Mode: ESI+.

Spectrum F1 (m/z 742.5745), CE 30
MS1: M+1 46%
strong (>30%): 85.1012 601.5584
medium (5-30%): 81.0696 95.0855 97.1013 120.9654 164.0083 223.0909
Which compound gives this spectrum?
Ion formula probably C42H81NO7P+. tR 15.5 min.

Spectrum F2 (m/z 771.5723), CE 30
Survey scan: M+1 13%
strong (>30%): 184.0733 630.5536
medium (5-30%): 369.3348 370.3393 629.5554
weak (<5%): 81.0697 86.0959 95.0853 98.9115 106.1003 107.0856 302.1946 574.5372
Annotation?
The ion is C43H81NO8P+. What was isolated is the M+1 isotope of that ion. Confidence 0.97. tR 15.4 min.

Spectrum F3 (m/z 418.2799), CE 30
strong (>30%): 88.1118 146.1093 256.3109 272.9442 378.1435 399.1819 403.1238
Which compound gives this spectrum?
Ion formula probably C21H40NO7+. A better scan would help confirm this. Much of the strong signal is not assigned to this ion. The spectrum may be mixed. tR 15.5 min.

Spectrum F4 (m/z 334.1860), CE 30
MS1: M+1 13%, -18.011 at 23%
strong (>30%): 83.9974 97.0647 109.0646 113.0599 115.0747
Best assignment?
The ion is C15H28NO7+. A better scan would help confirm this. Confidence 0.91. tR 15.4 min.
Peaks: 115.0747 C6H11O2+; 113.0599 C6H9O2+; 109.0646 C7H9O+; 97.0647 C6H9O+

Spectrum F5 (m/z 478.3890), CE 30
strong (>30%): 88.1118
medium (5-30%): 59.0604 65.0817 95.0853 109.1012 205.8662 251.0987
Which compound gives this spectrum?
Ion formula probably C29H52NO4+. Confidence 0.76. The spectrum may be mixed. tR 15.4 min.
Peaks: 109.1012 C8H13+; 95.0853 C7H11+; 88.1118 C5H14N+

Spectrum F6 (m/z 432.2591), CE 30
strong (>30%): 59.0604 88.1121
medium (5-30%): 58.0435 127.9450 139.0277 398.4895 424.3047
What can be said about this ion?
Small ions: 88.1121 C5H14N+, 59.0604 C2H7N2+. The spectrum may be mixed. tR 15.4 min.

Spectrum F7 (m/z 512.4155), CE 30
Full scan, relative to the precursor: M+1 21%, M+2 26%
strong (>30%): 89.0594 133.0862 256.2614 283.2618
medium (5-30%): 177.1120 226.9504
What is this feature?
[M+NH4]+ of C26H54O8; probably Dodecylheptaglycol, CCCCCCCCCCCCOCCOCCOCCOCCOCCOCCOCCO or a near isomer. Confidence 0.72. tR 15.5 min.
Ranked candidates for C26H54O8 [M+NH4]+: Dodecylheptaglycol, CCCCCCCCCCCCOCCOCCOCCOCCOCCOCCOCCO, p=0.72; none of these, p=0.28
Peaks: 177.1120 C8H17O4+; 133.0862 C6H13O3+; 89.0594 C4H9O2+

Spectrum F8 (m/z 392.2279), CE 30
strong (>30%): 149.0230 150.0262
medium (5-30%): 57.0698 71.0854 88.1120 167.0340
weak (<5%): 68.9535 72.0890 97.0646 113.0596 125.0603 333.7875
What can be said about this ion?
Ion formula probably C18H34NO8+. This spectrum alone may not be enough to confirm it. Confidence 0.72. The spectrum may be mixed. tR 15.4 min.
Peaks: 167.0340 C8H7O4+; 149.0230 C8H5O3+; 125.0603 C7H9O2+; 113.0596 C6H9O2+; 97.0646 C6H9O+; 71.0854 C5H11+; 57.0698 C4H9+

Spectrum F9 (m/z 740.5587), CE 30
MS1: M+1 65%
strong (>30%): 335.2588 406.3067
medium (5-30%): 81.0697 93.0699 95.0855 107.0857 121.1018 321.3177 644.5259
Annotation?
The ion is C42H79NO7P+. Confidence 0.99. tR 15.4 min.
Peaks: 406.3067 C21H45NO4P+; 121.1018 C9H13+; 107.0857 C8H11+; 95.0855 C7H11+; 93.0699 C7H9+; 81.0697 C6H9+

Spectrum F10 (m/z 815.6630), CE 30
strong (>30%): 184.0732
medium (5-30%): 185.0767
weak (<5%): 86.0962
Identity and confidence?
A weak lead: PC O-38:3, C46H88NO7P, [M+NH4]+. Confidence 0.57. The spectrum may be mixed. tR 15.5 min.
Peaks: 184.0732 C5H15NO4P+

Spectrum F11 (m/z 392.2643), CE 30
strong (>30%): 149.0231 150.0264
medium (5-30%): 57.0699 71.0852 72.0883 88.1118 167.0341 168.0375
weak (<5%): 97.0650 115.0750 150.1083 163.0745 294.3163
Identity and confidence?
Ion formula probably C19H38NO7+. This ion alone may not settle the call. Confidence 0.75. The spectrum may be mixed. tR 15.5 min.
Peaks: 167.0341 C8H7O4+; 149.0231 C8H5O3+; 115.0750 C6H11O2+; 97.0650 C6H9O+; 88.1118 C5H14N+; 71.0852 C5H11+; 57.0699 C4H9+

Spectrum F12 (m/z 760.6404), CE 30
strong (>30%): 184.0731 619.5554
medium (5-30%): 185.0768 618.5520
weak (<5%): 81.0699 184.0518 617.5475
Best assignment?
Lipid SM 38:1;O2 (C43H87N2O6P, [M+H]+); chains and positions are not fixed. What was isolated is the M+1 isotope of that ion. Confidence 0.93. The spectrum may be mixed. tR 15.5 min.

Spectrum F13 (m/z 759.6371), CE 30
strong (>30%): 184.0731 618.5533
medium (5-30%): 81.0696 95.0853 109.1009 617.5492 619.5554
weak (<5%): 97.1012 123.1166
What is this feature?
Likely the lipid SM 38:1;O2 (C43H87N2O6P, [M+H]+). Confidence 0.87. The spectrum may be mixed. tR 15.5 min.
Peaks: 184.0731 C5H15NO4P+; 123.1166 C9H15+; 109.1009 C8H13+; 95.0853 C7H11+; 81.0696 C6H9+

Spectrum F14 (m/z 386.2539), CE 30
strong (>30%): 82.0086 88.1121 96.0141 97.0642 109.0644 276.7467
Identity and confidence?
Ion formula probably C20H36NO6+. A better scan would help confirm this. Confidence 0.74. The spectrum may be mixed. tR 15.4 min.
Peaks: 109.0644 C7H9O+; 97.0642 C6H9O+; 88.1121 C5H14N+

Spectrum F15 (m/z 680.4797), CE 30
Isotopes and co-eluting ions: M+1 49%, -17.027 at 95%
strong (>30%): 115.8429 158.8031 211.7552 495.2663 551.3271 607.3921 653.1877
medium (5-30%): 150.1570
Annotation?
Ion formula probably C42H67NO4P+. A better scan would help confirm this. tR 15.5 min.

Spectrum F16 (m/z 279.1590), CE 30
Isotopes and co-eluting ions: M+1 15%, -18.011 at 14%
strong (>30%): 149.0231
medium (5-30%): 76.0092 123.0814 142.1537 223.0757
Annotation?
Ion C16H23O4+, likely [M+H]+ of C16H22O4; structure open. Confidence 0.78. tR 15.4 min.
Ranked candidates for C16H22O4 [M+H]+: Dibutyl phthalate, CCCCOC(=O)c1ccccc1C(=O)OCCCC, p=0.26; Diisobutyl phthalate, CC(C)COC(=O)c1ccccc1C(=O)OCC(C)C, p=0.05; Octyl hydrogen phthalate, CCCCCCCCOC(=O)c1ccccc1C(=O)O, p=0.04; none of these, p=0.65
Peaks: 149.0231 C8H5O3+

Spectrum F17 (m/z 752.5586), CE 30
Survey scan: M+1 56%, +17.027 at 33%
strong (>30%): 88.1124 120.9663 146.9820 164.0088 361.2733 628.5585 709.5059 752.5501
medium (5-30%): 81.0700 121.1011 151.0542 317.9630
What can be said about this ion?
Small ions: 151.0542 C12H7+, 121.1011 C9H13+, 88.1124 C5H14N+, 81.0700 C6H9+. tR 15.4 min.

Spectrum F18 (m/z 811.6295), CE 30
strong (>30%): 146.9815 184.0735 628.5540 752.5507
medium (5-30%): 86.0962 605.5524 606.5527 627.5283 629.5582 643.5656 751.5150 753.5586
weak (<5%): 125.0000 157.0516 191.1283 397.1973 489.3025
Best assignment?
Likely the lipid SM 39:1;O3 (C44H89N2O7P, [M+Na]+). Confidence 0.79. The spectrum may be mixed. tR 15.4 min.
Peaks: 191.1283 C9H19O4+; 146.9815 C2H5NaO4P+; 86.0962 C5H12N+

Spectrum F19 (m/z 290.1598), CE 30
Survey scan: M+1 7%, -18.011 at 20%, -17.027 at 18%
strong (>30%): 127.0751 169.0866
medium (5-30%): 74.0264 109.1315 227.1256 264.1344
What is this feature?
Ion formula probably C13H24NO6+. A better scan would help confirm this. tR 15.5 min.

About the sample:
Source: Caenorhabditis elegans
MS platform: Thermo Orbitrap ID-X Tribrid
Genotype: wild type
Method: positive mode lipidomics, C18
Medium: NGM plates with OP50, 51 mM NaCl
Time: day 1 adult
Material: whole worms (day 1 adults)
Sample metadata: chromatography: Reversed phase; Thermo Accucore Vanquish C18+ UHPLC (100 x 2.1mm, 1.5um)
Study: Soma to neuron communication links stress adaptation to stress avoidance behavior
